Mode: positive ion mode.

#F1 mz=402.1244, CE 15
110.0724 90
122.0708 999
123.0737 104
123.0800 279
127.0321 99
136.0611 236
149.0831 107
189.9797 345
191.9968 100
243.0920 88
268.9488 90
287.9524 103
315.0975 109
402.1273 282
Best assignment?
Low-mass fragments fit 122.0708 C6H8N3+. It comes off at 72 s.

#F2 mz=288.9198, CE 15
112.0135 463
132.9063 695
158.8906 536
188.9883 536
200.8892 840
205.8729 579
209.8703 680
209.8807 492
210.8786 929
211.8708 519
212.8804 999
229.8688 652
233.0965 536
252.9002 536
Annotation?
Precursor loses 2 H2O to 252.9002. It comes off at 27 s.

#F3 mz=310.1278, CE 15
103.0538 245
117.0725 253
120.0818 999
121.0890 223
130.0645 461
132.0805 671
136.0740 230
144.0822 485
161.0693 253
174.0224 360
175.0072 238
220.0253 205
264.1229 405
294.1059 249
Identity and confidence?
Precursor loses CH2O2 to 264.1229. Fragments: 264.1229 C14H18NO4+, 132.0805 C9H10N+, 130.0645 C9H8N+, 120.0818 C8H10N+, 103.0538 C8H7+. Best ion formula, uncertain: C15H20NO6+. It comes off at 84 s.

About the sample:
MS platform: Waters SYNAPT G2-S
